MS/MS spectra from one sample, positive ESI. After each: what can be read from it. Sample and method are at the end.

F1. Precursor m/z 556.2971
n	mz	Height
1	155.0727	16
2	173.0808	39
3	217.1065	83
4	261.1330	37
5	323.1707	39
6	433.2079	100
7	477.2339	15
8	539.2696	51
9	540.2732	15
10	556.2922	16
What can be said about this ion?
Likely formula C24H42O13 ([M+NH4]+, ion C24H46NO13+). Estimated probability 0.97. tR 3.7 min.
Ranked candidates for C24H42O13 [M+NH4]+: O=C(CCCCC(=O)OCCOCCOC(=O)CCCCC(=O)OCCOCCO)OCCOCCO (in silico) (13%); other (87%)
Peak formulas, by exact mass: 155.0727 C11H9N+•; 173.0808 C8H13O4+; 217.1065 C10H17O5+; 261.1330 C12H21O6+; 323.1707 C14H27O8+; 477.2339 C22H37O11+; 539.2696 C24H43O13+; 556.2922 C24H46NO13+ (precursor)

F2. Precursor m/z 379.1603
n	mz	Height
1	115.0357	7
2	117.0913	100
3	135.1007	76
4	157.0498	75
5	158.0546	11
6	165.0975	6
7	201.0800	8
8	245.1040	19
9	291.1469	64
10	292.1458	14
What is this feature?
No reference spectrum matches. Formula: undetermined. Small ions: 135.1007 C6H15O3+. tR 3.8 min.

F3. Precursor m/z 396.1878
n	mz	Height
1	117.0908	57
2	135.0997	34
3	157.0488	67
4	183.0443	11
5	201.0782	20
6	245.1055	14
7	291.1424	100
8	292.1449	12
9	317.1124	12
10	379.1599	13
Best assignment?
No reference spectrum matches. Formula: undetermined. Losses from the precursor: NH3 to 379.1599. tR 3.8 min.

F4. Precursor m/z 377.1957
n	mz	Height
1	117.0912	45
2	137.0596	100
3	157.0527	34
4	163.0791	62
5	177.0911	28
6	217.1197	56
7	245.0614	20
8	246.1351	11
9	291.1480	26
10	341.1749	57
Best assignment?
Likely formula C21H28O6 ([M+H]+, ion C21H29O6+). Estimated probability 0.83. tR 3.8 min.
Ranked candidates for C21H28O6 [M+H]+: Octahydrocurcumin, COc1cc(CCC(O)CC(O)CCc2ccc(O)c(OC)c2)ccc1O (22%); COc1cc(CC(CO)C(CO)Cc2ccc(OC)c(OC)c2)ccc1O (4%); COc1cc(CCC(O)CC(O)CCc2ccc(O)c(CO)c2)ccc1O (4%); other (70%)
Peak formulas, by exact mass: 117.0912 C6H13O2+; 137.0596 C8H9O2+; 177.0911 C11H13O2+; 341.1749 C21H25O4+

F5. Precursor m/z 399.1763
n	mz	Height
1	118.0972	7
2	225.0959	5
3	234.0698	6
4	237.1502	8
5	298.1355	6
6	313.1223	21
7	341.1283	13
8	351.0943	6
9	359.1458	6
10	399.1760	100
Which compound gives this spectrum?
Ion formula C21H28NaO6+; adduct and structure open. Another ion of the same compound would help confirm this. tR 3.8 min.

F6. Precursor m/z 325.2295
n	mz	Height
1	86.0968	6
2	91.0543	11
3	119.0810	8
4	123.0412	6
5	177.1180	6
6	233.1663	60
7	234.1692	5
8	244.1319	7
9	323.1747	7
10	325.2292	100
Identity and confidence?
Ion formula C21H29N2O+; adduct and structure open. Likely class: Carboxylic acids and derivatives. This scan alone may not settle the call. Estimated probability 0.98. tR 3.9 min.
Peak formulas, by exact mass: 86.0968 C5H12N+; 91.0543 C7H7+; 233.1663 C14H21N2O+; 325.2292 C21H29N2O+ (precursor)

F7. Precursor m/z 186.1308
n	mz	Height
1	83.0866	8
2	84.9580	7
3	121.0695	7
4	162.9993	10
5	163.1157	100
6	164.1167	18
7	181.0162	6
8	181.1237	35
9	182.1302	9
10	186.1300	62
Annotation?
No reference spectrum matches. Formula: undetermined. Small ions: 83.0866 C6H11+. tR 3.9 min.

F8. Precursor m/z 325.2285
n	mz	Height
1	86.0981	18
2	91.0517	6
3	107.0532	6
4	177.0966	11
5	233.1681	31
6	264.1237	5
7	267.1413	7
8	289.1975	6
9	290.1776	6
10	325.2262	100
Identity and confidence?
Ion formula C21H29N2O+; adduct and structure open. tR 3.9 min.

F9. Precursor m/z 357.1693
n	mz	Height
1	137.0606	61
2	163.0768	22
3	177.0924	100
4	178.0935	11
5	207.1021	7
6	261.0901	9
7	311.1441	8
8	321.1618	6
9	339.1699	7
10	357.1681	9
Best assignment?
Ion formula C21H25O5+; adduct and structure open. This scan alone may not settle the call. Estimated probability 0.96. tR 3.9 min.
Ranked candidates for C21H26O6 [M+H-H2O]+: Hexahydrocurcumin, COc1cc(CCC(=O)CC(O)CCc2ccc(O)c(OC)c2)ccc1O (26%); other (74%)
Peak formulas, by exact mass: 137.0606 C8H9O2+; 177.0924 C11H13O2+; 207.1021 C12H15O3+; 261.0901 C18H13O2+; 357.1681 C21H25O5+ (precursor)

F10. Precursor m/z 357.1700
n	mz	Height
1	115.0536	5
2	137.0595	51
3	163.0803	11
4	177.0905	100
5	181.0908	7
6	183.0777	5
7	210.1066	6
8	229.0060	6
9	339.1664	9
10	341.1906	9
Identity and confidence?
Ion formula C21H25O5+; adduct and structure open. This scan alone may not settle the call. Estimated probability 0.96. tR 4.0 min.
Ranked candidates for C21H26O6 [M+H-H2O]+: Hexahydrocurcumin, COc1cc(CCC(=O)CC(O)CCc2ccc(O)c(OC)c2)ccc1O (26%); other (74%)
Peak formulas, by exact mass: 115.0536 C9H7+; 137.0595 C8H9O2+; 177.0905 C11H13O2+

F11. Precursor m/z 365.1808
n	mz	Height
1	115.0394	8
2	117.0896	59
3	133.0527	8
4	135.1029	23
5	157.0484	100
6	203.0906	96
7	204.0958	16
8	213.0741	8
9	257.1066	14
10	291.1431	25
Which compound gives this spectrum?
Tentative composition C16H29O9+. Another ion of the same compound would help confirm this. tR 4.0 min.

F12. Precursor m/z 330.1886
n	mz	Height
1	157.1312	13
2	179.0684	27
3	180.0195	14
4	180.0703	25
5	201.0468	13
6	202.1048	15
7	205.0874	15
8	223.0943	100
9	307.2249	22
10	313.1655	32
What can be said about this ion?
Ion formula C14H29NNaO6+; adduct and structure open. Another ion of the same compound would help confirm this. Some main peaks are unassigned, so the spectrum may be mixed. tR 4.1 min.

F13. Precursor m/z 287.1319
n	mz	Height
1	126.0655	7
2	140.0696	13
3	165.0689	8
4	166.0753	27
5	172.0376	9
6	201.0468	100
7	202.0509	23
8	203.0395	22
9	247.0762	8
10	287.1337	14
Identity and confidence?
[M+H]+ of C17H19ClN2; best candidate, uncertain: 1-[(4-Chlorophenyl)phenylmethyl]piperazine, Clc1ccc(C(c2ccccc2)N2CCNCC2)cc1. Likely class: Benzene and substituted derivatives. This scan alone may not settle the call. Estimated probability 0.66. tR 4.1 min.
Ranked candidates for C17H19ClN2 [M+H]+: 1-[(4-Chlorophenyl)phenylmethyl]piperazine, Clc1ccc(C(c2ccccc2)N2CCNCC2)cc1 (66%); other (34%)
Peak formulas, by exact mass: 165.0689 C13H9+; 201.0468 C13H10Cl+; 287.1337 C17H20ClN2+ (precursor)

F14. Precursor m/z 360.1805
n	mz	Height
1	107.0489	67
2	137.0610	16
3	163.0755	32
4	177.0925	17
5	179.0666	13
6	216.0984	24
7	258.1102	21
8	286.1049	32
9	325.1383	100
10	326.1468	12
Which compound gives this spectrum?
Tentative composition C20H26NO5+. tR 4.2 min.

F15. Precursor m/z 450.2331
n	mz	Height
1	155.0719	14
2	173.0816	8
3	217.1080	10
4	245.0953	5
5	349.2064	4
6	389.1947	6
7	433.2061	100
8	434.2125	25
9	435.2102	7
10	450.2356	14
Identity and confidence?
[M+NH4]+ of C20H32O10; best candidate, uncertain: 1,4,7,14,17,20-hexaoxacyclohexacosane-8,13,21,26-tetrone, O=C1CCCCC(=O)OCCOCCOC(=O)CCCCC(=O)OCCOCCO1. Likely class: Carboxylic acids and derivatives. Estimated probability 0.68. tR 4.2 min.
Ranked candidates for C20H32O10 [M+NH4]+: 1,4,7,14,17,20-hexaoxacyclohexacosane-8,13,21,26-tetrone, O=C1CCCCC(=O)OCCOCCOC(=O)CCCCC(=O)OCCOCCO1 (68%); other (32%)
Peak formulas, by exact mass: 155.0719 C11H9N+•; 173.0816 C8H13O4+; 217.1080 C10H17O5+; 245.0953 C18H13O+; 433.2061 C20H33O10+; 434.2125 C20H34O10+•; 450.2356 C20H36NO10+ (precursor)

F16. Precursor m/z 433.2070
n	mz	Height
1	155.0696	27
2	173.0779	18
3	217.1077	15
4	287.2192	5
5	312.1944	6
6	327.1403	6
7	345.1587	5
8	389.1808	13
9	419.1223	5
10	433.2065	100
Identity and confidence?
Ion formula C20H33O10+; adduct and structure open. This scan alone may not settle the call. tR 4.2 min.

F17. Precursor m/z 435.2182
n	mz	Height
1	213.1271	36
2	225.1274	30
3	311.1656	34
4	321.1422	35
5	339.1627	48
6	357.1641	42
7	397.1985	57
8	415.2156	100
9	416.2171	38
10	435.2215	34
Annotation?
[M+H]+ of C24H31FO6; best candidate, uncertain: Triamcinolone acetonide, CC1(C)OC2CC3C4CCC5=CC(=O)C=CC5(C)C4(F)C(O)CC3(C)C2(C(=O)CO)O1. tR 4.3 min.

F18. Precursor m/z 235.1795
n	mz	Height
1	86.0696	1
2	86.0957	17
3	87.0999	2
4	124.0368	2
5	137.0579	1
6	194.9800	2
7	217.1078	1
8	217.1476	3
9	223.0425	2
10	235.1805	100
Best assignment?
Likely formula C14H22N2O ([M+H]+, ion C14H23N2O+). Estimated probability 0.74. tR 4.4 min.
Peak formulas, by exact mass: 86.0957 C5H12N+; 217.1476 C14H19NO+•; 235.1805 C14H23N2O+ (precursor)

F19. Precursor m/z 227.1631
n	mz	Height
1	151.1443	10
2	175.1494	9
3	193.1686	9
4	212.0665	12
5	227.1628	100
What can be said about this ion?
Tentative composition C13H23O3+. This scan alone may not settle the call. tR 4.5 min.

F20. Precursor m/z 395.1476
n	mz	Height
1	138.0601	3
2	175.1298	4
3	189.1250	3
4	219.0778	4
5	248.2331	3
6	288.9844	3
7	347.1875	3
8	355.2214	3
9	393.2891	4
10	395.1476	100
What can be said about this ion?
Tentative composition C21H24NaO6+. Another ion of the same compound would help confirm this. tR 4.6 min.

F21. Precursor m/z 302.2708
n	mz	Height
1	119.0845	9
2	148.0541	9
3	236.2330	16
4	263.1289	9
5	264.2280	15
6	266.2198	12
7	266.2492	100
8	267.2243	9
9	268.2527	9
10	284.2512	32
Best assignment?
Likely formula C17H35NO3 ([M+H]+, ion C17H36NO3+). This scan alone may not settle the call. Estimated probability 0.74. tR 4.6 min.
Peak formulas, by exact mass: 119.0845 C9H11+; 266.2492 C17H32NO+

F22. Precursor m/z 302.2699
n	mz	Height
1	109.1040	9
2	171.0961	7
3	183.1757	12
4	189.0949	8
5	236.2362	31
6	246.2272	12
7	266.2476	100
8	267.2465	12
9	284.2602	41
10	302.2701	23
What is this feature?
Tentative composition C17H36NO3+. This scan alone may not settle the call. Estimated probability 0.90. tR 4.7 min.
Ranked candidates for C17H35NO3 [M+H]+: 2-(1-hydroxytridecyl)pyrrolidine-3,4-diol, CCCCCCCCCCCCC(O)C1NCC(O)C1O (8%); 2-dodecyl-5-(hydroxymethyl)pyrrolidine-3,4-diol, CCCCCCCCCCCCC1NC(CO)C(O)C1O (5%); other (87%)
Peak formulas, by exact mass: 183.1757 C12H23O+; 236.2362 C16H30N+; 266.2476 C17H32NO+; 284.2602 C17H34NO2+; 302.2701 C17H36NO3+ (precursor)

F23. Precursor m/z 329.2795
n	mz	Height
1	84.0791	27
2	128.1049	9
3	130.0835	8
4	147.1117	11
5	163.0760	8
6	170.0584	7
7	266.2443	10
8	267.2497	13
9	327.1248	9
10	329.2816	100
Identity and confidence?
Ion formula C18H37N2O3+; adduct and structure open. tR 4.7 min.

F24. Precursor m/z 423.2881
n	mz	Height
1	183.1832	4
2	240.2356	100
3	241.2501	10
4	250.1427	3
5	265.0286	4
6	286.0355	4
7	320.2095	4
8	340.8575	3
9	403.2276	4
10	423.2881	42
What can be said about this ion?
Tentative composition C20H43N2O5S+. tR 4.7 min.

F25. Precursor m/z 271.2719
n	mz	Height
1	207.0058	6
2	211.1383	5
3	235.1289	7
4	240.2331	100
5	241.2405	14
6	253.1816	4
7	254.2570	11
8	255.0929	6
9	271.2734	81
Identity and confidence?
[M+H]+ of C16H34N2O; a weak lead is putrescine-C12:0, CCCCCCCCCCCC(=O)NCCCCN or something close to it. This scan alone may not settle the call. Estimated probability 0.66. tR 4.7 min.
Peak formulas, by exact mass: 240.2331 C15H30NO+; 271.2734 C16H35N2O+ (precursor)

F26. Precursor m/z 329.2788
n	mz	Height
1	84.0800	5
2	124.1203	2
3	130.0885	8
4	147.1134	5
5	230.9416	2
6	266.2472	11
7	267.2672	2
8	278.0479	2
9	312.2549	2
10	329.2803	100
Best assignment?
Likely Lauroyl Lysine, CCCCCCCCCCCC(=O)NCCCCC(N)C(=O)O or a close isomer (C18H36N2O3, [M+H]+). Likely class: Carboxylic acids and derivatives. Estimated probability 0.76. tR 4.7 min.
Ranked candidates for C18H36N2O3 [M+H]+: Lauroyl Lysine, CCCCCCCCCCCC(=O)NCCCCC(N)C(=O)O (76%); other (24%)
Peak formulas, by exact mass: 84.0800 C5H10N+; 147.1134 C6H15N2O2+; 266.2472 C17H32NO+; 312.2549 C18H34NO3+; 329.2803 C18H37N2O3+ (precursor)

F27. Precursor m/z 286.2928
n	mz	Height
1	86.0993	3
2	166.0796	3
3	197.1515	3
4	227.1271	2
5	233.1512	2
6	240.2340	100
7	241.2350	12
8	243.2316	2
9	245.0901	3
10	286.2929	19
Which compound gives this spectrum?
Tentative composition C17H37N2O+. The selected precursor is its M+1 isotope peak. Estimated probability 0.73. tR 4.8 min.

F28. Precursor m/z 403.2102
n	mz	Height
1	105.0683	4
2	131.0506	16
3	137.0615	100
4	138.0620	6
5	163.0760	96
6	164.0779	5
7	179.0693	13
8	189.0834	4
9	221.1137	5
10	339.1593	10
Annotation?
Likely formula C23H30O6 ([M+H]+, ion C23H31O6+). This scan alone may not settle the call. Estimated probability 0.77. tR 4.8 min.
Ranked candidates for C23H30O6 [M+H]+: CCOC(CCc1ccc(O)c(OC)c1)CC(=O)CCc1ccc(O)c(OC)c1 (in silico) (14%); other (86%)
Peak formulas, by exact mass: 163.0760 C10H11O2+; 179.0693 C10H11O3+; 339.1593 C21H23O4+

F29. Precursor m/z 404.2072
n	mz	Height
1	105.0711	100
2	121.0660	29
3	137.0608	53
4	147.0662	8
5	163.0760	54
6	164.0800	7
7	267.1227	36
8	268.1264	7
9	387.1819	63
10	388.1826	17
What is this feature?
Likely formula C22H26O6 ([M+NH4]+, ion C22H30NO6+). Estimated probability 0.88. tR 4.8 min.
Ranked candidates for C22H26O6 [M+NH4]+: Cc1ccc(C2OC3COC(c4ccc(C)cc4)OC3C(C(O)CO)O2)cc1 (34%); Cc1ccc(C2OCC(C3OC(c4ccc(C)cc4)OC3C(O)CO)O2)cc1 (5%); Cc1ccc(C2OCC(C(O)C(O)C3COC(c4ccc(C)cc4)O3)O2)cc1 (4%); CC1(c2ccccc2)OC2COC(C)(c3ccccc3)OC2C(C(O)CO)O1 (4%); other (53%)
Peak formulas, by exact mass: 105.0711 C8H9+; 121.0660 C8H9O+; 137.0608 C8H9O2+; 147.0662 C6H11O4+; 163.0760 C10H11O2+; 267.1227 C14H19O5+; 387.1819 C22H27O6+

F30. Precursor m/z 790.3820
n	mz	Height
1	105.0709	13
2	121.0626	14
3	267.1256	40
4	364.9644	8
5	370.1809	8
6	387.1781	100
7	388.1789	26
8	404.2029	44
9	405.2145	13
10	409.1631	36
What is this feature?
Tentative composition C44H56NO12+. Another ion of the same compound would help confirm this. Estimated probability 0.53. tR 4.9 min.
Peak formulas, by exact mass: 105.0709 C8H9+; 267.1256 C17H17NO2+•; 370.1809 C25H24NO2+; 387.1781 C22H27O6+; 404.2029 C29H26NO+; 409.1631 C24H25O6+

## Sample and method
Sample origin: Homo sapiens
Instrument: maXis
Preparation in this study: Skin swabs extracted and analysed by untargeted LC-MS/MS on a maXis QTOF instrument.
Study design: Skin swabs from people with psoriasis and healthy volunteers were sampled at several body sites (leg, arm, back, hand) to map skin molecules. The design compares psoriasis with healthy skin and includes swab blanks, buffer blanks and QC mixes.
Material: skin swab
Clinical group: psoriasis
Dataset: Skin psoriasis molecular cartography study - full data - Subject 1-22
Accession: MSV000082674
